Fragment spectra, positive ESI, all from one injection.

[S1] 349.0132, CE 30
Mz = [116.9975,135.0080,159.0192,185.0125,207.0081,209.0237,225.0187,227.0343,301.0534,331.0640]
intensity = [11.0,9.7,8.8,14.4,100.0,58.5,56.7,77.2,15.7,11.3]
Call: Reads as calcium adduct ion (CaC16H9N2O5+).

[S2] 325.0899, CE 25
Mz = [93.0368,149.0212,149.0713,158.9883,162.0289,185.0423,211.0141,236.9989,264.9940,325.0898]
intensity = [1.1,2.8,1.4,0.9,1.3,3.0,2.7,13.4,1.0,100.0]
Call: Ion formula probably C13H18NaO8+.

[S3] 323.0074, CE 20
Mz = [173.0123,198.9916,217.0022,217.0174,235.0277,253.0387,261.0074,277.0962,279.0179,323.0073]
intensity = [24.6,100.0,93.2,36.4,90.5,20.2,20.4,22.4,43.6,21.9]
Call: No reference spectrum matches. Ranked ion formulas (unconfirmed): C7H13N2NaO7PS+ (score 0.29, explains 76%). Losses from the precursor: CO2 to 279.0179.

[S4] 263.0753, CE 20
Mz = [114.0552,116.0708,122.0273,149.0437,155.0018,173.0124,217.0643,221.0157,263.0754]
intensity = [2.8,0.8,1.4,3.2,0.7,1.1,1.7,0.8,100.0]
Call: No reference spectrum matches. Formula: undetermined. By mass alone: 116.0708 C5H10NO2+, 114.0552 C5H8NO2+.

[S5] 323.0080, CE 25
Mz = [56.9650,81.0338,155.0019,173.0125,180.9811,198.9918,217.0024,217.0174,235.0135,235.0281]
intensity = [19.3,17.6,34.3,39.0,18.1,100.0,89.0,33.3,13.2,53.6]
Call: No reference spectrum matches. Formula: undetermined. By mass alone: 81.0338 C5H5O+.

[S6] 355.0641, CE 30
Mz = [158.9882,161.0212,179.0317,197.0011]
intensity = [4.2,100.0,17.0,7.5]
assignment = ["","C7H6NaO3+","C7H8NaO4+",""]
Call: Ion C13H16NaO10+, likely [M+Na]+ of C13H16O10; structure open.

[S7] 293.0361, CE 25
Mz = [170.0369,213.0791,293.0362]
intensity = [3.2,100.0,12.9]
assignment = ["","C10H14ClN2O+","C10H14ClN2O4S+ precursor"]
Call: Ion C10H14ClN2O4S+, likely [M+H]+ of C10H13ClN2O4S; structure open.
Structure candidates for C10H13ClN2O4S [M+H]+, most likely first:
O=S(=O)(O)Oc1cc(N2CCNCC2)ccc1Cl (in silico), p=0.10
something else, p=0.90

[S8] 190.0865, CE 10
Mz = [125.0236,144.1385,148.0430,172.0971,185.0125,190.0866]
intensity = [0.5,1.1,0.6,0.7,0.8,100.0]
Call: Ion formula probably C11H12NO2+.

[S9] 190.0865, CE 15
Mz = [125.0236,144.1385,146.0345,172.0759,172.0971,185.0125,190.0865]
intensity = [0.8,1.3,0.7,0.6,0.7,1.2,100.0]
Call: Ion formula probably C11H12NO2+.

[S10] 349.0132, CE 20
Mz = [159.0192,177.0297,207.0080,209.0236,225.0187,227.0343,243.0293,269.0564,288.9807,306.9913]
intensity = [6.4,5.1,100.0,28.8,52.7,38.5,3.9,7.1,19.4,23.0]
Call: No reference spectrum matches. Ranked ion formulas (unconfirmed): C14H9N2O7S+ (score 0.47, explains 81%).

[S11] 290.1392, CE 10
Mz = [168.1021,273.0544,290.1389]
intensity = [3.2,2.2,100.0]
assignment = ["C9H14NO2+","","C16H20NO4+ precursor"]
Call: Ion formula probably C16H20NO4+.
Structure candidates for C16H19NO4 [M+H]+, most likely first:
Benzoylecgonine, CN1C2CCC1C(C(=O)O)C(OC(=O)c1ccccc1)C2, p=0.20
Norcocaine, COC(=O)C1C2CCC(CC1OC(=O)c1ccccc1)N2, p=0.09
something else, p=0.71

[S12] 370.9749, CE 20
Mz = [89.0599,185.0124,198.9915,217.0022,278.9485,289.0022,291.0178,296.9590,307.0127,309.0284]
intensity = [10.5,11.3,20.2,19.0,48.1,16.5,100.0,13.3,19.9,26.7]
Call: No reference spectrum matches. Formula: undetermined. Losses from the precursor: SO3 to 291.0178. By mass alone: 89.0599 C4H9O2+.

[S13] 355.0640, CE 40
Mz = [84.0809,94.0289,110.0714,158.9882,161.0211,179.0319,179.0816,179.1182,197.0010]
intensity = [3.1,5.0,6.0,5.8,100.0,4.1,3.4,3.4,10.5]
assignment = ["","","","","C7H6NaO3+","C7H8NaO4+","","",""]
Call: Ion formula probably C13H16NaO10+. This scan alone may not settle the call.

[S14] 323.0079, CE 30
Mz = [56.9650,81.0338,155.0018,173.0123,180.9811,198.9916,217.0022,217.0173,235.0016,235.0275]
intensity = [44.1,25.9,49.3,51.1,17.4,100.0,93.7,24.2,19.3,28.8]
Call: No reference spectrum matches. Ranked ion formulas (unconfirmed): C7H13N2NaO7PS+ (score 0.24, explains 81%). By mass alone: 81.0338 C5H5O+.

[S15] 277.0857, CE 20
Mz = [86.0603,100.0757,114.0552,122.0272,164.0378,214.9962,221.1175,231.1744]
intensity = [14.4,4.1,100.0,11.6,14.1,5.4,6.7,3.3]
assignment = ["C4H8NO+","C5H10NO+","C5H8NO2+","C3H8NO2S+","C5H10NO3S+","","",""]
Call: Ion C10H17N2O5S+, likely [M+H]+ of C10H16N2O5S; structure open.

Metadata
Study organism: Homo sapiens
Title: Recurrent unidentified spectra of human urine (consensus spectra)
